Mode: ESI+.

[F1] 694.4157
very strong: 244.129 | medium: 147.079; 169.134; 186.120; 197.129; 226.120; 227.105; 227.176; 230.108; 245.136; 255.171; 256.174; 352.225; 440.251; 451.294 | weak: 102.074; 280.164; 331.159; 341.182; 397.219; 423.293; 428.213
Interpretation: Likely formula C33H55N7O9 ([M+H]+, ion C33H56N7O9+). (p = 0.73). Retention time: 3.6 min.

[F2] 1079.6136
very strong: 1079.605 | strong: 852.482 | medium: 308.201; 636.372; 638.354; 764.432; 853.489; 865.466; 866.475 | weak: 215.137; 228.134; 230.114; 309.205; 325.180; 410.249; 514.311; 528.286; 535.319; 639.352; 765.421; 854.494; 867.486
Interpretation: Best ion formula, uncertain: C49H83N12O15+. (p = 0.59). Retention time: 3.5 min.

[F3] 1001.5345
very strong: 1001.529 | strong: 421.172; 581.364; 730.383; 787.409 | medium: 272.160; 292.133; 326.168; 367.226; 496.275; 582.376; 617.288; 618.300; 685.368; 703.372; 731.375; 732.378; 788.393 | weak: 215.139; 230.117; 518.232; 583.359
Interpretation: Tentatively CC(C)CC(NC(=O)C(NC(=O)C1CCCN1C(=O)C(CCC(=O)O)NC(=O)C(CCC(N)=O)NC(=O)C(N)Cc1ccc(O)cc1)C(C)C)C(=O)NCC(=O)N1CCCC1C(=O)NC(C(=O)O)C(C)C or a related isomer (C47H72N10O14, [M+H]+). (p = 0.51). Retention time: 3.6 min.
Candidates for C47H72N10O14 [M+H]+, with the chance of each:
- CC(C)CC(NC(=O)C(NC(=O)C1CCCN1C(=O)C(CCC(=O)O)NC(=O)C(CCC(N)=O)NC(=O)C(N)Cc1ccc(O)cc1)C(C)C)C(=O)NCC(=O)N1CCCC1C(=O)NC(C(=O)O)C(C)C: 43%
- other: 57%

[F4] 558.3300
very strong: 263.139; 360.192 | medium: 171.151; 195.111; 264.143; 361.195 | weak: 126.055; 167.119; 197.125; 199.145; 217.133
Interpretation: Fragments: 263.139 C14H19N2O3+, 199.145 C10H19N2O2+, 171.151 C9H19N2O+. Likely CC(C)C(N)C(=O)NC(C(=O)N1CCCC1C(=O)N1CCCC1C(=O)NC(Cc1ccccc1)C(=O)O)C(C)C or a close isomer (C29H43N5O6, [M+H]+). (p = 0.77). Retention time: 3.5 min.
Candidates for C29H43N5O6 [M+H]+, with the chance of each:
- CC(C)C(N)C(=O)NC(C(=O)N1CCCC1C(=O)N1CCCC1C(=O)NC(Cc1ccccc1)C(=O)O)C(C)C: 77%
- other: 23%

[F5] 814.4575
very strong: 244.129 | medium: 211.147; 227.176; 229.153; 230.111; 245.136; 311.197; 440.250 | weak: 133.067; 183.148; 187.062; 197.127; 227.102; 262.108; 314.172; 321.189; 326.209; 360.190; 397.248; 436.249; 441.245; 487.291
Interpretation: Assigned ions: 229.153 C11H21N2O3+, 227.176 C12H23N2O2+. Likely formula C37H63N7O13 ([M+H]+, ion C37H64N7O13+). (p = 0.74). Retention time: 3.5 min.

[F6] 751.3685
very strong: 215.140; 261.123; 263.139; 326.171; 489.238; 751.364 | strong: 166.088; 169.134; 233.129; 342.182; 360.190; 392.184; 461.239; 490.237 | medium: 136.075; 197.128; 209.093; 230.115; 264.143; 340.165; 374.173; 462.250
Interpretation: Likely CC(C)C(NC(=O)C1CCCN1C(=O)C(N)Cc1ccc(O)cc1)C(=O)NC(CCC(=O)O)C(=O)N1CCCC1C(=O)NC(Cc1ccccc1)C(=O)O or a close isomer (C38H50N6O10, [M+H]+). This scan alone may not settle the call. (p = 0.74). Retention time: 3.6 min.
Candidates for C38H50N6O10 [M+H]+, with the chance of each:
- CC(C)C(NC(=O)C1CCCN1C(=O)C(N)Cc1ccc(O)cc1)C(=O)NC(CCC(=O)O)C(=O)N1CCCC1C(=O)NC(Cc1ccccc1)C(=O)O: 74%
- other: 26%

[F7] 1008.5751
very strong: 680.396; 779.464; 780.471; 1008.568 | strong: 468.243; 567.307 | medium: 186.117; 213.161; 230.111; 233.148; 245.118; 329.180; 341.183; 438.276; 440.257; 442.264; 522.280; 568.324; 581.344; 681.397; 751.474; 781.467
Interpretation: Tentatively CCC(C)C(NC(=O)C(CCC(=O)O)NC(=O)C(CC(C)C)NC(=O)C(CCC(N)=O)NC(=O)C1CCCN1C(=O)C(N)C(C)C)C(=O)NC(C(=O)N1CCCC1C(=O)NC(CC(N)=O)C(=O)O)C(C)C or a related isomer (C46H77N11O14, [M+H]+). (p = 0.59). Retention time: 3.6 min.
Candidates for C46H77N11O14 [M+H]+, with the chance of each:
- CCC(C)C(NC(=O)C(CCC(=O)O)NC(=O)C(CC(C)C)NC(=O)C(CCC(N)=O)NC(=O)C1CCCN1C(=O)C(N)C(C)C)C(=O)NC(C(=O)N1CCCC1C(=O)NC(CC(N)=O)C(=O)O)C(C)C: 59%
- other: 41%

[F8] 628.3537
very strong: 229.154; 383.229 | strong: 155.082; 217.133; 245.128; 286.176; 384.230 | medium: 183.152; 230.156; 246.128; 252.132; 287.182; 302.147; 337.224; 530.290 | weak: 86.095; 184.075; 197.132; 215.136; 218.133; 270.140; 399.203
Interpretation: Tentatively Isoleucine, L-prolyl-phenylalanyl-prolylglycyl-prolyl-, CCC(C)C(NC(=O)C1CCCN1C(=O)CNC(=O)C1CCCN1C(=O)C(Cc1ccccc1)NC(=O)C1CCCN1)C(=O)O or a related isomer (C32H46N6O7, [M+H]+). What was isolated is the M+1 isotope of that ion. (p = 0.51). Retention time: 3.6 min.

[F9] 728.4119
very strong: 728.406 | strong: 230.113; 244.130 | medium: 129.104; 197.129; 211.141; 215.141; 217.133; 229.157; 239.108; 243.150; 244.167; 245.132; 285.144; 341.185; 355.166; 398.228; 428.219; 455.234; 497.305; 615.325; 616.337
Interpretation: Low-mass fragments fit 129.104 C6H13N2O+. Formula: undetermined. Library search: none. Retention time: 3.6 min.

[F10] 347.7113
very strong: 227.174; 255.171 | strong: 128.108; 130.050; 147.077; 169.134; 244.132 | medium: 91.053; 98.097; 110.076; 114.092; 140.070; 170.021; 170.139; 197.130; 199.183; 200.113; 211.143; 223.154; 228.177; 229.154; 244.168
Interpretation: Low-mass fragments fit 98.097 C6H12N+. Formula: undetermined. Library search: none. Retention time: 3.5 min.

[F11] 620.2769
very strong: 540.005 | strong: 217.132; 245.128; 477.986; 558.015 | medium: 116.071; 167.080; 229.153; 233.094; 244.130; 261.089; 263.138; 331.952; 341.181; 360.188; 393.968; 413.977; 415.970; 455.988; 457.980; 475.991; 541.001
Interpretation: Likely formula C29H41N5O8S ([M+H]+, ion C29H42N5O8S+). Much of the strong signal is not assigned to this ion. Retention time: 3.6 min.

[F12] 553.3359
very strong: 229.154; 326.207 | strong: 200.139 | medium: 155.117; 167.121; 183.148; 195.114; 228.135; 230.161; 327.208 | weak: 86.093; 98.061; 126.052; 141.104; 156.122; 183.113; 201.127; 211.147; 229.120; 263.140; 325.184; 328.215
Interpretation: Likely formula C26H44N6O7 ([M+H]+, ion C26H45N6O7+). This scan alone may not settle the call. (p = 0.76). Retention time: 3.5 min.
Candidates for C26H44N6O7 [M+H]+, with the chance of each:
- CCC(C)C(NC(=O)C(N)CC(N)=O)C(=O)N1CCCC1C(=O)N1CCCC1C(=O)NC(CC(C)C)C(=O)O: 25%
- CCC(C)C(NC(=O)C1CCCN1C(=O)C1CCCN1C(=O)C(NC(=O)C(N)CC(N)=O)C(C)CC)C(=O)O (in silico): 7%
- other: 68%

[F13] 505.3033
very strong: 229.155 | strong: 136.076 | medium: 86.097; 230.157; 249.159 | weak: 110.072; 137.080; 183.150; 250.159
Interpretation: Tentatively CCC(C)C(NC(=O)C1CCCN1C(=O)C(NC(=O)C(N)Cc1ccc(O)cc1)C(C)CC)C(=O)O or a related isomer (C26H40N4O6, [M+H]+). (p = 0.53). Retention time: 3.5 min.
Candidates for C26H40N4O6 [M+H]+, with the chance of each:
- CCC(C)C(NC(=O)C1CCCN1C(=O)C(NC(=O)C(N)Cc1ccc(O)cc1)C(C)CC)C(=O)O: 38%
- CCC(C)C(NC(=O)C1CCCN1C(=O)C(CC(C)C)NC(=O)C(N)Cc1ccc(O)cc1)C(=O)O (in silico): 3%
- CCC(C)C(NC(=O)C(N)Cc1ccc(O)cc1)C(=O)N1CCCC1C(=O)NC(CC(C)C)C(=O)O (in silico): 3%
- other: 56%

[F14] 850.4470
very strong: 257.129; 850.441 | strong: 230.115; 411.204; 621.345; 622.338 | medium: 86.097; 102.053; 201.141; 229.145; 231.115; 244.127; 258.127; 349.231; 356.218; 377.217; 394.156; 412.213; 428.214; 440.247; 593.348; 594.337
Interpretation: Low-mass fragments fit 102.053 C4H8NO2+, 86.097 C5H12N+. Formula: undetermined. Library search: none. Retention time: 3.6 min.

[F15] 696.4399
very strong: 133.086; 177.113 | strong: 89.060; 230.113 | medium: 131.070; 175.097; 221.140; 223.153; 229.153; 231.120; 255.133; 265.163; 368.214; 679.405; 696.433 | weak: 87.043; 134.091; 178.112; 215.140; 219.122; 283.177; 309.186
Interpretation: [M+NH4]+ of C30H62O16, probably HO-PEG15-OH, OCCOCCOCCOCCOCCOCCOCCOCCOCCOCCOCCOCCOCCOCCOCCO. (p = 0.71). Retention time: 3.4 min.
Candidates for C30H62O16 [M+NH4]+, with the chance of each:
- HO-PEG15-OH, OCCOCCOCCOCCOCCOCCOCCOCCOCCOCCOCCOCCOCCOCCOCCO: 71%
- other: 29%

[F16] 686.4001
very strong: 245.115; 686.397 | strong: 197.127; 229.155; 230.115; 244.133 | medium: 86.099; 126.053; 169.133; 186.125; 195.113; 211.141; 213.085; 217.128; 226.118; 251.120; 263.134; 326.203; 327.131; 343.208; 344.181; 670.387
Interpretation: Tentatively CCC(C)C(NC(=O)C1CCCN1C(=O)C(Cc1ccccc1)NC(=O)C1CCCN1C(=O)CNC(=O)C(N)CCCNC(=N)N)C(=O)O or a related isomer (C33H51N9O7, [M+H]+). This scan alone may not settle the call. (p = 0.61). Retention time: 3.5 min.
Candidates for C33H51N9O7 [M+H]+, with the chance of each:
- CCC(C)C(NC(=O)C1CCCN1C(=O)C(Cc1ccccc1)NC(=O)C1CCCN1C(=O)CNC(=O)C(N)CCCNC(=N)N)C(=O)O: 61%
- other: 39%

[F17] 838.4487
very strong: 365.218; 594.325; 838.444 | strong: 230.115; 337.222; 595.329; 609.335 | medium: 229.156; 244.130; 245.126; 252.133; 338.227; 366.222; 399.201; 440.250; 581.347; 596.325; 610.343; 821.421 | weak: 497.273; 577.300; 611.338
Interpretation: Tentatively CCC(C)C(NC(=O)C1CCCN1C(=O)CNC(=O)C1CCCN1C(=O)C(Cc1ccccc1)NC(=O)C1CCCN1)C(=O)N1CCCC1C(=O)NC(CC(N)=O)C(=O)O or a related isomer (C41H59N9O10, [M+H]+). Likely class: Peptidomimetics. (p = 0.51). Retention time: 3.5 min.
Candidates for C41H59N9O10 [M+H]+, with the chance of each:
- CCC(C)C(NC(=O)C1CCCN1C(=O)CNC(=O)C1CCCN1C(=O)C(Cc1ccccc1)NC(=O)C1CCCN1)C(=O)N1CCCC1C(=O)NC(CC(N)=O)C(=O)O: 51%
- CC(C)CC(NC(=O)C1CCCN1C(=O)CNC(=O)C1CCCN1C(=O)C(Cc1ccccc1)NC(=O)C1CCCN1)C(=O)N1CCCC1C(=O)NC(CC(N)=O)C(=O)O (in silico): 5%
- other: 44%

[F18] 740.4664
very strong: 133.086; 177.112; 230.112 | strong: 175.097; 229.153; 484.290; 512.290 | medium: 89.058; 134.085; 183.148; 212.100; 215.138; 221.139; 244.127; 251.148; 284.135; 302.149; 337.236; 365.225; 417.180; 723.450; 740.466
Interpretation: Peaks explained: 177.112 C8H17O4+, 175.097 C8H15O4+, 133.086 C6H13O3+. Tentatively HO-PEG16-OH, OCCOCCOCCOCCOCCOCCOCCOCCOCCOCCOCCOCCOCCOCCOCCOCCO (C32H66O17, [M+NH4]+). (p = 0.61). Retention time: 3.5 min.
Candidates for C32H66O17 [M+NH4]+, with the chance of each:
- HO-PEG16-OH, OCCOCCOCCOCCOCCOCCOCCOCCOCCOCCOCCOCCOCCOCCOCCOCCO: 61%
- other: 39%

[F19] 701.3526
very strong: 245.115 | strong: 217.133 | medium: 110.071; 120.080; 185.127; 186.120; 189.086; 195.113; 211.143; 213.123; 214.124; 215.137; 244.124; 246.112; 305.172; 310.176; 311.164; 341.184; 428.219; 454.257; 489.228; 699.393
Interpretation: Best ion formula, uncertain: C34H49N6O10+. This scan alone may not settle the call. (p = 0.67). Retention time: 3.5 min.

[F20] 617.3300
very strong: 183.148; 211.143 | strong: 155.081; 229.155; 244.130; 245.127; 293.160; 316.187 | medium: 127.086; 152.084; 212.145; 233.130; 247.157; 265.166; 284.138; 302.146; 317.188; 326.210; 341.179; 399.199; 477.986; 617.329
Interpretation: Best ion formula, uncertain: C30H45N6O8+. (p = 0.52). Retention time: 3.5 min.

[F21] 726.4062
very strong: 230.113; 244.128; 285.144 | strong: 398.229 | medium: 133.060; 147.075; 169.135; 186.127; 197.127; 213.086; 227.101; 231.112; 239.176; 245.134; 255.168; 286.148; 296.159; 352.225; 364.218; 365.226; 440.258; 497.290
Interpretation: Best ion formula, uncertain: C33H56N7O11+. (p = 0.59). Retention time: 3.6 min.

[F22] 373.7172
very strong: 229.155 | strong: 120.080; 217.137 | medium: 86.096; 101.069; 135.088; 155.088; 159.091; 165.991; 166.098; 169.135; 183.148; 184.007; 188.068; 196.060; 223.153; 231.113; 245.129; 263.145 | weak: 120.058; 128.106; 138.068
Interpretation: Low-mass fragments fit 169.135 C9H17N2O+, 86.096 C5H12N+. Formula: undetermined. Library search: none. Retention time: 3.5 min.

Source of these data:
Mass spectrometer: maXis
Setting: bioreactor
Time: 1 h
Treatment: Chenodeoxycholic acid
Title: Bile Acid Bioreactor Samples
Tags: Bile Acids
Repository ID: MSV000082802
